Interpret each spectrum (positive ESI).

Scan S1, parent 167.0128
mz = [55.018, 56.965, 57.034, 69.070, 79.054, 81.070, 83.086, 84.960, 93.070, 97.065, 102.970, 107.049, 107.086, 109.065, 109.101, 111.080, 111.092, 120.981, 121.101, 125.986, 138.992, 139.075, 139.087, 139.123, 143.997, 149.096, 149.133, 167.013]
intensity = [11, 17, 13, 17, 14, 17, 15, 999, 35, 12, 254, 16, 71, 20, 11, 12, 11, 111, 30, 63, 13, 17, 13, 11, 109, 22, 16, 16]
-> Reads as inorganic or metal-containing ion. Confidence 0.80. RT = 259 s

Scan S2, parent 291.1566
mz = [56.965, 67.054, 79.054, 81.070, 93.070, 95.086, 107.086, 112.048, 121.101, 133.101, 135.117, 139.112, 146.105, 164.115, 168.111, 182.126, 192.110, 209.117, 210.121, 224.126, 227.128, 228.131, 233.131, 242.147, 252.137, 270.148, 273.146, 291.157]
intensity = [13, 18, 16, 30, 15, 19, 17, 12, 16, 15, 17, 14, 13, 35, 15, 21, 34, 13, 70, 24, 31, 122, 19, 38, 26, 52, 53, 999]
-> Best ion formula, uncertain: C15H24NaO4+. RT = 205 s

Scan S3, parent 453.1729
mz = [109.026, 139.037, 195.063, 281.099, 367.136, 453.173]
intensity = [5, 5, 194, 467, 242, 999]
ann = ["", "", "C8H12NaO4+", "C12H18NaO6+", "C16H24NaO8+ (loss of C4H6O2)", "C20H30NaO10+ (precursor)"]
-> [M+Na]+ of C20H30O10; best candidate, uncertain: CC1CC(=O)OC(C)CC(=O)OC(C)CC(=O)OC(C)CC(=O)OC(C)CC(=O)O1. Class: Carboxylic acids and derivatives. Confidence 0.51. RT = 226 s.
Candidates for C20H30O10 [M+Na]+, with the chance of each: 0.51 CC1CC(=O)OC(C)CC(=O)OC(C)CC(=O)OC(C)CC(=O)OC(C)CC(=O)O1; 0.04 CCC1OC(=O)C(CC)OC(=O)C(CC)OC(=O)C(CC)OC(=O)C(CC)OC1=O; 0.45 other

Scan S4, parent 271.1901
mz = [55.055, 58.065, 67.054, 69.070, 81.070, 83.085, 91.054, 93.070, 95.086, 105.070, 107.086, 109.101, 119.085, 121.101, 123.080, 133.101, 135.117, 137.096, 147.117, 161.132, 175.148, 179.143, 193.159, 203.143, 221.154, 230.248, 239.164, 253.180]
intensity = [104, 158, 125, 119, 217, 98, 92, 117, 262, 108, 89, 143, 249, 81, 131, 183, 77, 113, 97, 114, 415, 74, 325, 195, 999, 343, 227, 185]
ann = ["C4H7+", "", "C5H7+", "C5H9+", "C6H9+", "C6H11+", "C7H7+", "C7H9+", "C7H11+", "C8H9+", "C8H11+", "C8H13+", "C9H11+", "", "C8H11O+", "C10H13+", "C10H15+", "C9H13O+", "C11H15+", "C12H17+", "C13H19+ (loss of C2H8O4)", "C12H19O+ (loss of C3H8O3)", "C13H21O+ (loss of C2H6O3)", "C14H19O+ (loss of CH8O3)", "C14H21O2+ (loss of CH6O2)", "", "C14H23O3+ (loss of CH4O)", "C15H25O3+ (loss of H2O)"]
-> Likely formula C15H26O4 ([M+H]+, ion C15H27O4+). Confidence 0.90. RT = 241 s

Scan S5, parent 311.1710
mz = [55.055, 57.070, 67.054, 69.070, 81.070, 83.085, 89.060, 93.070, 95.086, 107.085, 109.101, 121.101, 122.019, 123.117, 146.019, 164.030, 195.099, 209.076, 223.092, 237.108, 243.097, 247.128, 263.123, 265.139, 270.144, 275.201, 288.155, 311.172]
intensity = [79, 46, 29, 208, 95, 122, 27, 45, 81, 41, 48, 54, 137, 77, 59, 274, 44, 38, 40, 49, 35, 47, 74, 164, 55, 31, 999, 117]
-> Low-mass fragments fit 123.117 C9H15+, 95.086 C7H11+, 83.085 C6H11+, 81.070 C6H9+, 69.070 C5H9+, 55.055 C4H7+. RT = 271 s

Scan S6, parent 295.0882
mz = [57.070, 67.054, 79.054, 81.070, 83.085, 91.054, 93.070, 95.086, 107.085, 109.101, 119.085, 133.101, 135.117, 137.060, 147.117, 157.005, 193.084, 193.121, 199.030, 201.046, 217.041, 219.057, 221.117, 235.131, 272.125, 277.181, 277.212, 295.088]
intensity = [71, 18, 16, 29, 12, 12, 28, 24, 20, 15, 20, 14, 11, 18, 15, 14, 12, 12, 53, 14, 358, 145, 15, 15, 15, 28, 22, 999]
ann = ["", "", "", "", "", "", "", "", "", "", "", "", "", "", "", "", "", "", "", "", "C12H10O2P+ (loss of C6H6)", "C12H12O2P+ (loss of C6H4)", "", "", "", "", "", "C18H16O2P+ (precursor)"]
-> Likely formula C18H15O2P ([M+H]+, ion C18H16O2P+). Class: Benzene and substituted derivatives. Confidence 0.83. RT = 198 s.
Candidates for C18H15O2P [M+H]+, with the chance of each: 0.24 O=P(c1ccccc1)(c1ccccc1)c1ccccc1O; 0.14 Phenol, 4-(diphenylphosphinyl)-, O=P(c1ccccc1)(c1ccccc1)c1ccc(O)cc1; 0.62 other

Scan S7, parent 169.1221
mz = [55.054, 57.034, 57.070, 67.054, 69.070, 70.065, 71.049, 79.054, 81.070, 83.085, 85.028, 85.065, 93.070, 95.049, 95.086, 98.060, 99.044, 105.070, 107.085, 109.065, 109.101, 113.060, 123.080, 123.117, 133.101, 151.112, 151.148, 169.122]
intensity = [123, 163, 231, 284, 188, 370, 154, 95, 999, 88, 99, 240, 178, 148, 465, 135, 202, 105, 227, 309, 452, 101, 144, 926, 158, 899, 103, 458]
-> Precursor loses H2O to 151.112, 2 H2O to 133.101, CH2O2 to 123.117, C2H4O2 to 109.101. Low-mass fragments fit 151.112 C10H15O+, 123.117 C9H15+, 109.101 C8H13+, 107.085 C8H11+, 99.044 C5H7O2+, 98.060 C5H8NO+, 95.086 C7H11+, 95.049 C6H7O+, 93.070 C7H9+, 85.065 C5H9O+, 85.028 C4H5O2+, 83.085 C6H11+, 81.070 C6H9+, 79.054 C6H7+, 71.049 C4H7O+, 69.070 C5H9+, 67.054 C5H7+, 57.070 C4H9+, 57.034 C3H5O+, 55.054 C4H7+. RT = 197 s

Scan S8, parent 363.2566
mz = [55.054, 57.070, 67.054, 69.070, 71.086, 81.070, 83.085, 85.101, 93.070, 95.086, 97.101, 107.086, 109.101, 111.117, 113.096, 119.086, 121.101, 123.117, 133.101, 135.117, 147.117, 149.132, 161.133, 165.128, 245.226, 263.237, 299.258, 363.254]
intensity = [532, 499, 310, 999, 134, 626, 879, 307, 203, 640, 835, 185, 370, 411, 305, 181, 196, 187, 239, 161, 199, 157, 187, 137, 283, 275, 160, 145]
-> Low-mass fragments fit 161.133 C12H17+, 149.132 C11H17+, 147.117 C11H15+, 135.117 C10H15+, 133.101 C10H13+, 123.117 C9H15+, 119.086 C9H11+, 111.117 C8H15+, 109.101 C8H13+, 107.086 C8H11+, 97.101 C7H13+, 95.086 C7H11+, 93.070 C7H9+, 85.101 C6H13+, 83.085 C6H11+, 81.070 C6H9+, 71.086 C5H11+, 69.070 C5H9+, 67.054 C5H7+, 57.070 C4H9+, 55.054 C4H7+. Candidate ion formulas, none certain: C19H39O4S+ 0.45. RT = 234 s

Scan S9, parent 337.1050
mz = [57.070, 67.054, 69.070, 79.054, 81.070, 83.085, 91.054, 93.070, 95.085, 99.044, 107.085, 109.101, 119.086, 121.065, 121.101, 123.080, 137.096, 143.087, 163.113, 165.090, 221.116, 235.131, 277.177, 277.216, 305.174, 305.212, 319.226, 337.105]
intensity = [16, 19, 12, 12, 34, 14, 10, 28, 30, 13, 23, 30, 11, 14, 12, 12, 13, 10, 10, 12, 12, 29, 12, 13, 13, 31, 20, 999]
ann = ["C4H9+", "C5H7+", "C5H9+", "C6H7+", "C6H9+", "C6H11+", "C7H7+", "C7H9+", "C7H11+", "C5H7O2+", "C8H11+", "C8H13+", "C9H11+", "C8H9O+", "", "C8H11O+", "C9H13O+", "", "", "", "", "", "", "", "", "", "", "C18H18NaO5+ (precursor)"]
-> Best ion formula, uncertain: C18H18NaO5+. This spectrum alone may not be enough to confirm it. Confidence 0.65. RT = 249 s

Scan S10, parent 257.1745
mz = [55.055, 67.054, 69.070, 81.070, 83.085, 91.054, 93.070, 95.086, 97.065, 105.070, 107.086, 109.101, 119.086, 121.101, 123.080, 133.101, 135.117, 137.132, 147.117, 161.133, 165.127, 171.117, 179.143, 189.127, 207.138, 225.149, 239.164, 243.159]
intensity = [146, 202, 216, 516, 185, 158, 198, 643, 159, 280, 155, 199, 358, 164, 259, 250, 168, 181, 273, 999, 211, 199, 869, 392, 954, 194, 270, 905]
ann = ["C4H7+", "C5H7+", "C5H9+", "C6H9+", "C6H11+", "C7H7+", "C7H9+", "C7H11+", "C6H9O+", "C8H9+", "C8H11+", "C8H13+", "C9H11+", "", "C8H11O+", "C10H13+", "C10H15+", "C10H17+", "C11H15+", "C12H17+ (loss of C2H8O4)", "C11H17O+ (loss of C3H8O3)", "C13H15+ (loss of CH10O4)", "C12H19O+ (loss of C2H6O3)", "C13H17O+ (loss of CH8O3)", "C13H19O2+ (loss of CH6O2)", "C13H21O3+ (loss of CH4O)", "C14H23O3+ (loss of H2O)", "C13H23O4+ (loss of CH2)"]
-> Tentatively the lipid FA 13:2;O2 methyl ester (C14H24O4, [M+H]+). Confidence 0.55. RT = 227 s

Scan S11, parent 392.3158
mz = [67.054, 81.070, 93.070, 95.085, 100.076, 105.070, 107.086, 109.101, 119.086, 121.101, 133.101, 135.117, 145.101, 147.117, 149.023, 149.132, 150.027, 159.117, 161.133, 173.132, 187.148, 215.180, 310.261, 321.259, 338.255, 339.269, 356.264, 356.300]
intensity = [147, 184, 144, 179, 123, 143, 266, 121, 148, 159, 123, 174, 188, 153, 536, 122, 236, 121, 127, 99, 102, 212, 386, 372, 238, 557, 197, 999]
ann = ["C5H7+", "C6H9+", "C7H9+", "C7H11+", "C5H10NO+", "C8H9+", "C8H11+", "C8H13+", "C9H11+", "", "C10H13+", "C10H15+", "C11H13+", "C11H15+", "C8H5O3+", "C11H17+", "", "C12H15+", "C12H17+", "C13H17+", "C14H19+", "C16H23+", "", "C24H33+ (loss of H9NO3)", "", "C24H35O+ (loss of 2 H2O + NH3)", "", ""]
-> Likely formula C24H41NO3 ([M+H]+, ion C24H42NO3+). Class: Steroids and steroid derivatives. Confidence 0.71. RT = 225 s.
Candidates for C24H41NO3 [M+H]+, with the chance of each: 0.27 CC(CCC(N)=O)C1CCC2C3CCC4CC(O)CCC4(C)C3CC(O)C12C; 0.07 CC(CCC(N)=O)C1CCC2C3C(O)CC4CC(O)CCC4(C)C3CCC12C; 0.66 other

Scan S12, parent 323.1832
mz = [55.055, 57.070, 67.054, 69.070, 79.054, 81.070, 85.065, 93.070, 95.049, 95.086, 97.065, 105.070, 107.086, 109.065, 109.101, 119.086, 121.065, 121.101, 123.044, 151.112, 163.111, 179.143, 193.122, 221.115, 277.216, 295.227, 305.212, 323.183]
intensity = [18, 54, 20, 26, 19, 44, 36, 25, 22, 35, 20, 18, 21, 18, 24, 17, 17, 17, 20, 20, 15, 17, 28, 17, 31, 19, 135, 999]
ann = ["C4H7+", "C4H9+", "C5H7+", "C5H9+", "C6H7+", "C6H9+", "C5H9O+", "C7H9+", "C6H7O+", "C7H11+", "C6H9O+", "C8H9+", "C8H11+", "C7H9O+", "C8H13+", "C9H11+", "C8H9O+", "", "C7H7O2+", "C10H15O+", "C11H15O+", "C12H19O+", "C12H17O2+", "C11H18NaO3+", "", "", "", "C16H28NaO5+ (precursor)"]
-> The ion is C16H28NaO5+. Another ion of the same compound would help confirm this. Confidence 0.94. RT = 228 s

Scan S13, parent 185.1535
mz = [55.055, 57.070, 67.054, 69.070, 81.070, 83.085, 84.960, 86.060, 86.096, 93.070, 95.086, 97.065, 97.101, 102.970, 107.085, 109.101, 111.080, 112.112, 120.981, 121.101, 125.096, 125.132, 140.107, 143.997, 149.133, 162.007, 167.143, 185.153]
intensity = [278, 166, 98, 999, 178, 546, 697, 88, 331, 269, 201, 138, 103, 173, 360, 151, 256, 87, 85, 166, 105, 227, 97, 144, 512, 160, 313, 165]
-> Precursor loses H2O to 167.143, 2 H2O to 149.133, C2H4O2 to 125.132. Low-mass fragments fit 167.143 C11H19O+, 140.107 C8H14NO+, 125.132 C9H17+, 112.112 C7H14N+, 109.101 C8H13+, 97.101 C7H13+, 97.065 C6H9O+, 95.086 C7H11+, 83.085 C6H11+, 81.070 C6H9+, 69.070 C5H9+, 67.054 C5H7+, 57.070 C4H9+, 55.055 C4H7+. RT = 272 s

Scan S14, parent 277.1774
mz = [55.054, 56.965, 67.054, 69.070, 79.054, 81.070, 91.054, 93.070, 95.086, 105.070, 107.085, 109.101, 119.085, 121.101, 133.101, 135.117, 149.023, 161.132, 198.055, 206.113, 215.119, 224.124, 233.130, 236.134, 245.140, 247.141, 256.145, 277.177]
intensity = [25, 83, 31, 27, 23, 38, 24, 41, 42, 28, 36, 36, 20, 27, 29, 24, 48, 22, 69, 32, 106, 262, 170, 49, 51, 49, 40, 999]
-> The ion is C15H26NaO3+. Another ion of the same compound would help confirm this. RT = 226 s

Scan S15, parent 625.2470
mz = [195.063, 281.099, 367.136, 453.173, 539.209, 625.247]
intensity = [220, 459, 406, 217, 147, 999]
ann = ["C8H12NaO4+", "C12H18NaO6+", "C16H24NaO8+", "C20H30NaO10+", "C24H36NaO12+ (loss of C4H6O2)", "C28H42NaO14+ (precursor)"]
-> [M+Na]+ of C28H42O14; best candidate, uncertain: CC1CC(=O)OC(C)CC(=O)OC(C)CC(=O)OC(C)CC(=O)OC(C)CC(=O)OC(C)CC(=O)OC(C)CC(=O)O1. Class: Carboxylic acids and derivatives. Confidence 0.59. RT = 268 s.
Candidates for C28H42O14 [M+Na]+, with the chance of each: 0.59 CC1CC(=O)OC(C)CC(=O)OC(C)CC(=O)OC(C)CC(=O)OC(C)CC(=O)OC(C)CC(=O)OC(C)CC(=O)O1; 0.06 CCC1OC(=O)C(CC)OC(=O)C(CC)OC(=O)C(CC)OC(=O)C(CC)OC(=O)C(CC)OC(=O)C(CC)OC1=O; 0.35 other

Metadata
Source given for the study: community of bacterial strains
MS platform: Q Exactive Plus
Extract: ethyl acetate
Setting: sponge inner cup
Medium: marine broth
Method: Q Exactive Plus, C18, positive mode
Material: bacterial culture ethyl acetate extract
Data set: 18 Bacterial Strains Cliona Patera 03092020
Tags: bacteria, marine, cliona patera
